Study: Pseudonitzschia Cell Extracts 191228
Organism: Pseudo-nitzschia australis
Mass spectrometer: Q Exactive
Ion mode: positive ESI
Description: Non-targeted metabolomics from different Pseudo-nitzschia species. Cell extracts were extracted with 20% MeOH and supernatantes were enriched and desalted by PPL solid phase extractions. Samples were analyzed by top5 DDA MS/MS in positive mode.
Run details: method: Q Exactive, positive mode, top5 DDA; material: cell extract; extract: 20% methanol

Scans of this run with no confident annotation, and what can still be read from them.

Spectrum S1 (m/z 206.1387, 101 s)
'76.0764': 100 = C3H10NO+
'85.0654': 5 = C5H9O+
'95.0496': 5 = C6H7O+
'102.0554': 30 = C4H8NO2+ (*C(=O)NCCCO)
'103.0759': 6 = C5H11O2+ (*C(O)C(C)(C)CO)
'111.0445': 6 = C6H7O2+
'125.0599': 13 = C7H9O2+
'153.0547': 13
'170.1177': 23 = C9H16NO2+
'171.0651': 18
'188.1283': 45 = C9H18NO3+
'189.0758': 8
'206.1389': 94 = precursor
What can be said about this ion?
Likely Dexpanthenol, CC(C)(CO)C(O)C(=O)NCCCO (C9H19NO4, [M+H]+). Likely class: Fatty Acyls.
Candidates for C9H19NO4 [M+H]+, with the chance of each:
- Dexpanthenol, CC(C)(CO)C(O)C(=O)NCCCO 0.82
- something else 0.18

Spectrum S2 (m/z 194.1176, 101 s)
'91.0547': 7 = C7H7+
'107.0495': 4 = C7H7O+
'135.0442': 45 = C8H7O2+
'141.9705': 6
'142.9783': 4
'170.9731': 12
'194.1176': 100 = precursor
What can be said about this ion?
Ion formula C11H16NO2+; adduct and structure open. A better scan would help confirm this.

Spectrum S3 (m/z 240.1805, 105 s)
'89.0603': 42 = C4H9O2+
'107.0706': 5 = C4H11O3+ (*OCCOCCO)
'133.0860': 28
'151.0965': 5 = C6H15O4+ (*OCCOCCOCCO)
'177.1122': 7 = C8H17O4+
'195.1228': 100 = C8H19O5+
What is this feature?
Likely 3,6,9,12-Tetraoxatetradecan-1-ol, CCOCCOCCOCCOCCO (C10H22O5, [M+NH4]+). Likely class: Organooxygen compounds.
Candidates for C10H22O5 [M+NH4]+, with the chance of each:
- 3,6,9,12-Tetraoxatetradecan-1-ol, CCOCCOCCOCCOCCO 0.73
- something else 0.27

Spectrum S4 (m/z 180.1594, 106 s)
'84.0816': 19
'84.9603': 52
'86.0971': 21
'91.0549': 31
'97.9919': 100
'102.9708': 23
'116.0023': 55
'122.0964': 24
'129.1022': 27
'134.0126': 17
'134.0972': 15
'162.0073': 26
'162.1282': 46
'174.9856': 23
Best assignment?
No formula scored well. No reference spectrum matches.

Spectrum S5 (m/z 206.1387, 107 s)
'76.0764': 100 = C3H10NO+
'85.0654': 6 = C5H9O+
'95.0496': 6 = C6H7O+
'102.0554': 28 = C4H8NO2+ (*C(=O)NCCCO)
'103.0758': 6 = C5H11O2+ (*C(O)C(C)(C)CO)
'111.0444': 5 = C6H7O2+
'125.0598': 11 = C7H9O2+
'153.0546': 11
'170.1176': 23 = C9H16NO2+
'171.0652': 15
'188.1282': 51 = C9H18NO3+
'189.0760': 8
'206.1387': 100 = precursor
Best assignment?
Likely Dexpanthenol, CC(C)(CO)C(O)C(=O)NCCCO (C9H19NO4, [M+H]+). Likely class: Fatty Acyls.
Candidates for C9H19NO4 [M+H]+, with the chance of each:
- Dexpanthenol, CC(C)(CO)C(O)C(=O)NCCCO 0.83
- something else 0.17

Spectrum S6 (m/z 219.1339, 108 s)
'86.0970': 61 = C5H12N+
'87.0559': 6 = C3H7N2O+
'112.9913': 11
'115.0068': 8
'131.0018': 13
'132.1020': 100 = C6H14NO2+
'133.0173': 30
'149.0121': 8
'151.0278': 17
'171.0328': 5
'173.1285': 58 = C8H17N2O2+
'189.0434': 35
'191.0591': 82
'201.1235': 12 = C9H17N2O3+
'207.0539': 8
'209.0698': 19
'219.1337': 26 = precursor
What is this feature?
Likely Serylleucine, CC(C)CC(NC(=O)C(N)CO)C(=O)O or a close isomer (C9H18N2O4, [M+H]+). Likely class: Carboxylic acids and derivatives.
Candidates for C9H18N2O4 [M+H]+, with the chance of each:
- Serylleucine, CC(C)CC(NC(=O)C(N)CO)C(=O)O 0.43
- something else 0.57

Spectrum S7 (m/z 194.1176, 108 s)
'82.9339': 2
'91.0547': 6 = C7H7+
'107.0494': 3 = C7H7O+
'135.0442': 44 = C8H7O2+
'141.9704': 6
'142.9781': 3
'170.9730': 11
'194.1176': 100 = precursor
What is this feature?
Ion formula C11H16NO2+; adduct and structure open. A better scan would help confirm this.

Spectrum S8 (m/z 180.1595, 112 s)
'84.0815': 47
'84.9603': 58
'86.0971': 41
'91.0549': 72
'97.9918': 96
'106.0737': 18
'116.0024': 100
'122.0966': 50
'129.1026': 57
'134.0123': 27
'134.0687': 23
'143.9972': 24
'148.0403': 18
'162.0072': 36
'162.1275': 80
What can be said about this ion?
No formula scored well. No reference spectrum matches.

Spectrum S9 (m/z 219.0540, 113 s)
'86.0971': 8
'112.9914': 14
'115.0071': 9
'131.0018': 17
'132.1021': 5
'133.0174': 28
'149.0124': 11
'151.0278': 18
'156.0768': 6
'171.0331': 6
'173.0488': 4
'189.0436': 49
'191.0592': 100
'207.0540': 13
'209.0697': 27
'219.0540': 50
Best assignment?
Reads as calcium adduct ion (CaC7H15O5+). A better scan would help confirm this.

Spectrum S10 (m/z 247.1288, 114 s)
'86.0970': 100 = C5H12N+
'88.0399': 58 = C3H6NO2+
'98.0242': 4 = C4H4NO2+
'104.0532': 5
'110.0240': 11 = C5H4NO2+
'113.1079': 7 = C6H13N2+
'116.0709': 10 = C5H10NO2+
'124.0872': 19
'132.1021': 100 = C6H14NO2+
'138.0911': 5 = C8H12NO+
'141.1022': 39 = C7H13N2O+
'156.1018': 7 = C8H14NO2+
'166.0862': 44 = C9H12NO2+
'183.1130': 19 = C9H15N2O2+
'184.0961': 8
'187.1078': 28 = C8H15N2O3+
'201.1234': 82 = C9H17N2O3+
'212.0918': 36 = C10H14NO4+
'229.1181': 14 = C10H17N2O4+
'247.1288': 21 = precursor
Which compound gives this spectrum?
Ion C10H19N2O5+, likely [M+H]+ of C10H18N2O5; structure open. Likely class: Carboxylic acids and derivatives.
Candidates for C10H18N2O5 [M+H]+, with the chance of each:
- aspartylleucine, CC(C)CC(NC(=O)C(N)CC(=O)O)C(=O)O 0.30
- Asp-Ile, CCC(C)C(NC(=O)C(N)CC(=O)O)C(=O)O 0.23
- something else 0.47

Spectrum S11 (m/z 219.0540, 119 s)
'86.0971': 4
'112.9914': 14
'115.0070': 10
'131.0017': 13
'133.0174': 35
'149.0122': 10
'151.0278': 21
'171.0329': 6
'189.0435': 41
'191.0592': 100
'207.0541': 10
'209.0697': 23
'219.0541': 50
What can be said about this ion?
Reads as calcium adduct ion (CaC7H15O5+). A better scan would help confirm this.

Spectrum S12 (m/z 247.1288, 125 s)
'86.0970': 100 = C5H12N+
'88.0399': 56 = C3H6NO2+
'110.0240': 9 = C5H4NO2+
'113.1076': 4 = C6H13N2+
'116.0708': 5 = C5H10NO2+
'124.0872': 39
'132.1021': 98 = C6H14NO2+
'138.0915': 5 = C8H12NO+
'141.1023': 38 = C7H13N2O+
'156.1021': 6 = C8H14NO2+
'166.0864': 43 = C9H12NO2+
'183.1128': 17 = C9H15N2O2+
'184.0970': 7 = C9H14NO3+
'187.1078': 30 = C8H15N2O3+
'201.1235': 93 = C9H17N2O3+
'212.0919': 39 = C10H14NO4+
'215.0889': 7
'229.1187': 15 = C10H17N2O4+
Which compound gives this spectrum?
Ion C10H19N2O5+, likely [M+H]+ of C10H18N2O5; structure open. Likely class: Carboxylic acids and derivatives.
Candidates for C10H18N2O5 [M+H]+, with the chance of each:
- aspartylleucine, CC(C)CC(NC(=O)C(N)CC(=O)O)C(=O)O 0.30
- Asp-Ile, CCC(C)C(NC(=O)C(N)CC(=O)O)C(=O)O 0.23
- something else 0.47

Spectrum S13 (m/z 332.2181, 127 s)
'86.0970': 100 = C5H12N+
'185.1650': 67 = C10H21N2O+
'199.1808': 12 = C11H23N2O+
'213.1598': 25 = C11H21N2O2+
'215.1391': 11 = C10H19N2O3+
'227.1756': 5 = C12H23N2O2+
'243.1341': 5 = C11H19N2O4+
'314.2063': 4
Identity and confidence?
Tentatively Leu-Val-Thr, CC(C)CC(N)C(=O)NC(C(=O)NC(C(=O)O)C(C)O)C(C)C or a related isomer (C15H29N3O5, [M+H]+). Likely class: Polypeptides.
Candidates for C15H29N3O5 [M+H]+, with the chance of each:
- Leu-Val-Thr, CC(C)CC(N)C(=O)NC(C(=O)NC(C(=O)O)C(C)O)C(C)C 0.09
- Val-Leu-Thr, CC(C)CC(NC(=O)C(N)C(C)C)C(=O)NC(C(=O)O)C(C)O 0.05
- Ile-Val-Thr, CCC(C)C(N)C(=O)NC(C(=O)NC(C(=O)O)C(C)O)C(C)C 0.04
- something else 0.82

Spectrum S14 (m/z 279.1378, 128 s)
'80.9485': 4
'84.0452': 6 = C4H6NO+
'84.0814': 6 = C5H10N+
'86.0971': 23 = C5H12N+
'91.0549': 4 = C7H7+
'116.0710': 99 = C5H10NO2+
'119.0496': 6 = C8H7O+
'136.0759': 100 = C8H10NO+
'141.1023': 26 = C7H13N2O+
'147.0443': 7 = C9H7O2+
'149.0234': 63 = C8H5O3+
'169.1335': 22 = C9H17N2O+
'187.1082': 12 = C8H15N2O3+
'197.1286': 10 = C10H17N2O2+
'215.1392': 78 = C10H19N2O3+
'219.0570': 23
'233.0335': 4
'233.1321': 15 = C10H21N2O2S+
'237.9090': 5
'261.1262': 6
'262.1096': 7
'279.1358': 39 = precursor
Which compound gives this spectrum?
Tentative composition C11H23N2O4S+.

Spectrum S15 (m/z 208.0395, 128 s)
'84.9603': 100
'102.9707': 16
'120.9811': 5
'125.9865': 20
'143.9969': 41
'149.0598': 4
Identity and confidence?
Reads as calcium adduct ion (CaC7H10N3O2+).

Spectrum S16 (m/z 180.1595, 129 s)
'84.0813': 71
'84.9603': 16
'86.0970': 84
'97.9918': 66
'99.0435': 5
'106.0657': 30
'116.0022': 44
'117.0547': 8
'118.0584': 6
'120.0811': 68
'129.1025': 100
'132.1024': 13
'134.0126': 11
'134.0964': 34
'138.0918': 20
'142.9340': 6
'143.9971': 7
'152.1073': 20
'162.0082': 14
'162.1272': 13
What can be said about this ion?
No formula scored well. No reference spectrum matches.

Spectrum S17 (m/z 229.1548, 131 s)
'86.0970': 62 = C5H12N+
'116.0709': 100 = C5H10NO2+
'229.1547': 46 = precursor
Identity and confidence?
Tentatively H-Ile-Pro-OH, CCC(C)C(N)C(=O)N1CCCC1C(=O)O or a related isomer (C11H20N2O3, [M+H]+). Likely class: Carboxylic acids and derivatives.
Candidates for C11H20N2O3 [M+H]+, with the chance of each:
- H-Ile-Pro-OH, CCC(C)C(N)C(=O)N1CCCC1C(=O)O 0.18
- Leucylproline, CC(C)CC(N)C(=O)N1CCCC1C(=O)O 0.14
- something else 0.68

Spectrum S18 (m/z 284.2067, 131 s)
'86.0971': 4
'87.0446': 5 = C4H7O2+
'89.0603': 56 = C4H9O2+
'133.0861': 40 = C6H13O3+
'151.0969': 5 = C6H15O4+
'175.0967': 5
'177.1123': 7
'195.1226': 5 = C8H19O5+
'239.1489': 100 = C10H23O6+
Annotation?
[M+NH4]+ of C12H26O6; best candidate, uncertain: 3,6,9,12,15-Pentaoxaheptadecan-1-ol, CCOCCOCCOCCOCCOCCO. Likely class: Organooxygen compounds.
Candidates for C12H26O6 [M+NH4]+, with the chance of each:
- 3,6,9,12,15-Pentaoxaheptadecan-1-ol, CCOCCOCCOCCOCCOCCO 0.54
- something else 0.46

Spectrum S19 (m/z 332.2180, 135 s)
'86.0970': 100 = C5H12N+
'120.0657': 4 = C4H10NO3+
'185.1649': 70 = C10H21N2O+
'199.1807': 16 = C11H23N2O+
'201.1234': 4 = C9H17N2O3+
'213.1598': 26 = C11H21N2O2+
'215.1385': 5 = C10H19N2O3+
'227.1752': 6 = C12H23N2O2+
'314.2090': 6 = C15H28N3O4+
Which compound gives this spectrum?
Tentatively Leu-Val-Thr, CC(C)CC(N)C(=O)NC(C(=O)NC(C(=O)O)C(C)O)C(C)C or a related isomer (C15H29N3O5, [M+H]+). Likely class: Polypeptides.
Candidates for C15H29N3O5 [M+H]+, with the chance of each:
- Leu-Val-Thr, CC(C)CC(N)C(=O)NC(C(=O)NC(C(=O)O)C(C)O)C(C)C 0.09
- Val-Leu-Thr, CC(C)CC(NC(=O)C(N)C(C)C)C(=O)NC(C(=O)O)C(C)O 0.05
- Ile-Val-Thr, CCC(C)C(N)C(=O)NC(C(=O)NC(C(=O)O)C(C)O)C(C)C 0.04
- something else 0.82
